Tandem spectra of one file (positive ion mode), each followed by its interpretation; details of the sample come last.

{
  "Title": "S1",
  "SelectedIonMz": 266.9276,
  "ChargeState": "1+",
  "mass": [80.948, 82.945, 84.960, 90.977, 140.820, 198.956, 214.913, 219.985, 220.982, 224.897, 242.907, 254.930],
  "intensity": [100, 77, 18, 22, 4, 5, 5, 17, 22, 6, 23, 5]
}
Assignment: Likely inorganic or metal-containing ion. Estimated probability 0.80. RT = 0.3 min

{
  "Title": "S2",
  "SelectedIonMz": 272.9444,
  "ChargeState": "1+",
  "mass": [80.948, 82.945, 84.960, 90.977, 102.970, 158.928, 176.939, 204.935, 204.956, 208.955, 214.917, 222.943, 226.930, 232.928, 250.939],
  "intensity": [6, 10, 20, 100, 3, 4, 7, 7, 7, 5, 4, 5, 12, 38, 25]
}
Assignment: Likely inorganic or metal-containing ion. Estimated probability 0.80. RT = 0.3 min

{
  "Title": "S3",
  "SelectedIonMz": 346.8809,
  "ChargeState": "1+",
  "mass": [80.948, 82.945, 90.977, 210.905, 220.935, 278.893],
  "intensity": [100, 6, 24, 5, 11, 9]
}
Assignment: Likely inorganic or metal-containing ion. Estimated probability 0.80. RT = 0.3 min

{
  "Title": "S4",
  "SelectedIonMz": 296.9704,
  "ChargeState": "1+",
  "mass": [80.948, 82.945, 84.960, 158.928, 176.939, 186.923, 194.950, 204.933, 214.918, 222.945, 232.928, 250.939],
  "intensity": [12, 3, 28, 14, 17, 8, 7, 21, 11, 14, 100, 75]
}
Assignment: Likely inorganic or metal-containing ion. Estimated probability 0.80. RT = 0.3 min

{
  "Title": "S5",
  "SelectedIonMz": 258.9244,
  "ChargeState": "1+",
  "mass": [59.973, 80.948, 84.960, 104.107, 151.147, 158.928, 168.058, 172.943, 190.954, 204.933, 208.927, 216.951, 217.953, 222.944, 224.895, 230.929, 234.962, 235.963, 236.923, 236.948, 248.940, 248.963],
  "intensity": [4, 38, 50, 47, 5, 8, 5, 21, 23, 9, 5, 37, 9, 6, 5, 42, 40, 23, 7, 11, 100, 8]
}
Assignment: Likely inorganic or metal-containing ion. Estimated probability 0.80. RT = 0.3 min

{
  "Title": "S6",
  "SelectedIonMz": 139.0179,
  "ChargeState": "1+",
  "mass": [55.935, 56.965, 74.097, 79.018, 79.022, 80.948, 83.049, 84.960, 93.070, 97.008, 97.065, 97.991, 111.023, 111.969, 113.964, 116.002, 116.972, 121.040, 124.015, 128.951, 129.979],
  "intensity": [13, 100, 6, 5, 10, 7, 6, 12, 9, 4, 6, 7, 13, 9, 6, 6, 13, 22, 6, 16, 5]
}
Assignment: Precursor loses CO to 111.023. RT = 0.3 min

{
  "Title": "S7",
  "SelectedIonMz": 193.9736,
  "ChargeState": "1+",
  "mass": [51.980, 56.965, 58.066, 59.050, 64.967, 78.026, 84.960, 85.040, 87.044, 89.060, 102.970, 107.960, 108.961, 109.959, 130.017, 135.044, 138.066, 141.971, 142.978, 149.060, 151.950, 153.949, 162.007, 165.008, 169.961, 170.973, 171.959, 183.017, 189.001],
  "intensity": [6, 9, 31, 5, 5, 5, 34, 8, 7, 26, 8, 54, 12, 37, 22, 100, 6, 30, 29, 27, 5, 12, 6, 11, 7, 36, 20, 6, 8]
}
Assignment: No confident match or formula. RT = 0.3 min

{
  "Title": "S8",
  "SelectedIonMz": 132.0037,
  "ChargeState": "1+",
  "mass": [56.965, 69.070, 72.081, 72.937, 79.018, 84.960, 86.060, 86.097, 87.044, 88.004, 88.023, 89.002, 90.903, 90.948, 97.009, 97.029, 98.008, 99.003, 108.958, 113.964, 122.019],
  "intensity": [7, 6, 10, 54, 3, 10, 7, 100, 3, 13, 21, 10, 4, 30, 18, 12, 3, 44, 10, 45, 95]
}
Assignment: Unassigned. RT = 0.3 min

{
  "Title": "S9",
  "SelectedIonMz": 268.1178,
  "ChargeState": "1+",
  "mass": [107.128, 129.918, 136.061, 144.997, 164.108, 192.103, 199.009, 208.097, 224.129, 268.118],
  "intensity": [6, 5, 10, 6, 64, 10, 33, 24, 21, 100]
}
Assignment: Ion C13H18NO5+, likely [M+H]+ of C13H17NO5; structure open. Estimated probability 0.73. RT = 0.4 min.
Annotated peaks: m/z 268.118 precursor | m/z 224.129 C12H18NO3+ (loss of CO2) | m/z 208.097 C11H14NO3+ (loss of C2H4O2) | m/z 192.103 C11H14NO2+ (loss of C2H4O3) | m/z 164.108 C10H14NO+ | m/z 136.061 C4H10NO4+
Candidates for C13H17NO5 [M+H]+, with the chance of each: dimethyl 2-[4-(dimethylamino)phenyl]-2-hydroxypropanedioate, COC(=O)C(O)(C(=O)OC)c1ccc(N(C)C)cc1 (9%) | COC(=O)C(C)(Cc1cc(OC)cc(C)n1)C(=O)O (4%) | not listed (87%)

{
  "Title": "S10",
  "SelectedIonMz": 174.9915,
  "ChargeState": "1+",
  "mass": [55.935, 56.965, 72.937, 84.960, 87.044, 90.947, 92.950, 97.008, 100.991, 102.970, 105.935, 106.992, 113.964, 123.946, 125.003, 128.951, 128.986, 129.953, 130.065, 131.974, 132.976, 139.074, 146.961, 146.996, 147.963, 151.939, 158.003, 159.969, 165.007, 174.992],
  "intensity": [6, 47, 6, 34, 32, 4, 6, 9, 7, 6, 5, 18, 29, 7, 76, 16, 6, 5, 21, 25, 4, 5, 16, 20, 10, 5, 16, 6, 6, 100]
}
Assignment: Likely inorganic or metal-containing ion. Estimated probability 0.80. RT = 0.4 min

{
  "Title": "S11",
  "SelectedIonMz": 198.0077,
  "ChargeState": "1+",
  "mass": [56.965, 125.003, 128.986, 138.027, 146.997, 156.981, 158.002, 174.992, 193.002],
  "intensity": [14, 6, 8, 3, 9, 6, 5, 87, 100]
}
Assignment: Probably not a sample metabolite as such: calcium adduct ion, CaC6H8NO4+. Estimated probability 0.94. RT = 0.4 min

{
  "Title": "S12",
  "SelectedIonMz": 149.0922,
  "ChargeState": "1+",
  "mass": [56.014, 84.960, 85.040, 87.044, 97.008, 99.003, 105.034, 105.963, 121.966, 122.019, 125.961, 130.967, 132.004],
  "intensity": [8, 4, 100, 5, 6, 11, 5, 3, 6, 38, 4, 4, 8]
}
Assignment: Ion C5H13N2O3+, likely [M+H]+ of C5H12N2O3; structure open. Estimated probability 0.79. RT = 0.4 min.
Annotated peaks: m/z 85.040 C3H5N2O+ (loss of C2H8O2) | m/z 56.014 C2H2NO+ (loss of C3H11NO2)
Candidates for C5H12N2O3 [M+H]+, with the chance of each: 1,3-bis(methoxymethyl)urea, COCNC(=O)NCOC (48%) | not listed (52%)

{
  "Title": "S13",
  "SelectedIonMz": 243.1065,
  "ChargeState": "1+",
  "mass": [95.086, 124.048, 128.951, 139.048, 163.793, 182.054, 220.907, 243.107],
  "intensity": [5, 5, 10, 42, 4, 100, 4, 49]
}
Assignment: Ion C7H16N4NaO4+, likely [M+Na]+ of C7H16N4O4; structure open. Class: Organic carbonic acids and derivatives. Estimated probability 0.83. RT = 0.4 min.
Annotated peaks: m/z 243.107 precursor | m/z 182.054 C5H9N3NaO3+ (loss of C2H7NO) | m/z 139.048 C4H8N2NaO2+ | m/z 124.048 C3H7N3NaO+
Candidates for C7H16N4O4 [M+Na]+, with the chance of each: COCNC(=O)NCNC(=O)NCOC (30%) | CON(C)C(=O)NCNC(=O)N(C)OC (in silico) (9%) | not listed (61%)

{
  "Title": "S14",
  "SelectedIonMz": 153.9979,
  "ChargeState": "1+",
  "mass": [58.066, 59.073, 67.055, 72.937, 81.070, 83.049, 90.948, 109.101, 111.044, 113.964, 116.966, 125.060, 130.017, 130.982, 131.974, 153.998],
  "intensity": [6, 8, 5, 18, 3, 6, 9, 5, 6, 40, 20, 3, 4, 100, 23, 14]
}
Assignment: Likely inorganic or metal-containing ion. Estimated probability 0.80. RT = 0.4 min

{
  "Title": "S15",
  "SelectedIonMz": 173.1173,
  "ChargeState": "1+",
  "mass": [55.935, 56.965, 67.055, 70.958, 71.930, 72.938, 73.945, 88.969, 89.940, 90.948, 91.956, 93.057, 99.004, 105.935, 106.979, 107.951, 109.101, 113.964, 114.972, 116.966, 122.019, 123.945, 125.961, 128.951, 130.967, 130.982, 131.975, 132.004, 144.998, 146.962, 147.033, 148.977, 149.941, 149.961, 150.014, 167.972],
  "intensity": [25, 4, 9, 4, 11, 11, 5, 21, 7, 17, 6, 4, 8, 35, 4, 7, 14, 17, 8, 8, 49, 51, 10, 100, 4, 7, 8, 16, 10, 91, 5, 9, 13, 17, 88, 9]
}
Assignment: Best ion formula, uncertain: C9H17O3+. The call may need more than this one scan. Some main peaks are unassigned, so the spectrum may be mixed. RT = 0.4 min

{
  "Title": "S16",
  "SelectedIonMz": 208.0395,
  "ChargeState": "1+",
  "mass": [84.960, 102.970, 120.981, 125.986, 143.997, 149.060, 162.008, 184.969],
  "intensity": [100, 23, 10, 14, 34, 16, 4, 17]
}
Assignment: Probably not a sample metabolite as such: calcium adduct ion, CaC7H10N3O2+. Estimated probability 0.66. RT = 0.6 min
